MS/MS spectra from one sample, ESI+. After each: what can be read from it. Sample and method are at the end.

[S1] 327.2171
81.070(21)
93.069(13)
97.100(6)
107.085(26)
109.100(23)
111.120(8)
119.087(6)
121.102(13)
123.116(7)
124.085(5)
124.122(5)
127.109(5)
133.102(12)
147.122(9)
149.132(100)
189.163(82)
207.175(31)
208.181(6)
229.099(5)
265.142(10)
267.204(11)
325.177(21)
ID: Tentative composition C18H31O5+. This scan alone may not settle the call. Elutes at 312 s.
Peak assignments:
  207.175 C14H23O+
  189.163 C14H21+
  149.132 C11H17+
  121.102 C9H13+
  119.087 C9H11+
  109.100 C8H13+
  81.070 C6H9+

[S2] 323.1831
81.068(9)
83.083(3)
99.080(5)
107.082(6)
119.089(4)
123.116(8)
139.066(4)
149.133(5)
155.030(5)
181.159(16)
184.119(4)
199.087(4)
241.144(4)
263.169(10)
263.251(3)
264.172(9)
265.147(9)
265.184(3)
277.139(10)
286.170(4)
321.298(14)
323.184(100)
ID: Tentative composition C16H28NaO5+. This scan alone may not settle the call. Elutes at 313 s.

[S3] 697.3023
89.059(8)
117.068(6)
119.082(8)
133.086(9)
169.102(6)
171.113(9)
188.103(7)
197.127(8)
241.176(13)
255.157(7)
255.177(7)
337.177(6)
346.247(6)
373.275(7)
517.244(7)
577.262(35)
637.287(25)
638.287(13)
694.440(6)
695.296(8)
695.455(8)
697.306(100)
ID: Tentative composition C32H50NaO15+. This scan alone may not settle the call. Elutes at 313 s.

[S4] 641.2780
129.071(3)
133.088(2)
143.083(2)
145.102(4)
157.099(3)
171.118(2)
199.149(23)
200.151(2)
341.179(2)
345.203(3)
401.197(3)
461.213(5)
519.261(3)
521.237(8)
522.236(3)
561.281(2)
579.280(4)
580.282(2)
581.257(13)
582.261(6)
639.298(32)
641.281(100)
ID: Tentative composition C29H46NaO14+. This scan alone may not settle the call. Elutes at 317 s.
Peak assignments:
  641.281 precursor
  581.257 C27H42NaO12+
  579.280 C28H44NaO11+
  521.237 C25H38NaO10+
  345.203 C19H30NaO4+
  199.149 C15H19+
  145.102 C11H13+
  129.071 C10H9+

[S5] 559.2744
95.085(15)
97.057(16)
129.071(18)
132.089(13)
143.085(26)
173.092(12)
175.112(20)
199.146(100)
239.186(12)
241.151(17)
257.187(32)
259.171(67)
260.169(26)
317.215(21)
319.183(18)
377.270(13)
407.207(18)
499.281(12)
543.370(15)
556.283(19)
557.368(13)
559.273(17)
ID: Low-mass fragments fit 173.092 C7H13N2O3+. Elutes at 317 s.

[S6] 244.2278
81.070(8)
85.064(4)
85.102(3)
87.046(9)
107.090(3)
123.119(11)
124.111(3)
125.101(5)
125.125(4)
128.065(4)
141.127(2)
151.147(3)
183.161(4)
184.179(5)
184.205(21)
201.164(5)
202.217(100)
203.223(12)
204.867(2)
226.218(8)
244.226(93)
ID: Composition C14H30NO2+; not identified further. This scan alone may not settle the call. Elutes at 318 s.
Peak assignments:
  244.226 precursor
  202.217 C12H28NO+
  184.205 C12H26N+
  81.070 C6H9+

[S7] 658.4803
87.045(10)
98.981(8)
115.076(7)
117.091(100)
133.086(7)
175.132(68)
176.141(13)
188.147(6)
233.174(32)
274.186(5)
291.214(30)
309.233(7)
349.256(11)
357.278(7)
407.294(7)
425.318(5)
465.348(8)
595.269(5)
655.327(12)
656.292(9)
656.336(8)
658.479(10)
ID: Low-mass fragments fit 117.091 C6H13O2+, 115.076 C6H11O2+. Elutes at 318 s.

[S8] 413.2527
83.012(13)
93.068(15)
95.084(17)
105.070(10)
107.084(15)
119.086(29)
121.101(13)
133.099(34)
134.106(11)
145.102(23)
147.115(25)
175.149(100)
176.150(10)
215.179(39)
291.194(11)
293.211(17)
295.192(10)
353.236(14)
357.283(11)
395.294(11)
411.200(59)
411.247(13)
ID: Composition C22H37O7+; not identified further. This scan alone may not settle the call. Elutes at 321 s.

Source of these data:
Organism: Homo sapiens
Mass spectrometer: maXis impact HD
Material: stool (fecal swab)
Extract: 90% ethanol-water
Method: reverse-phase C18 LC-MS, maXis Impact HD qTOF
Data set: American Gut Phase 1 - Metabolomics
MassIVE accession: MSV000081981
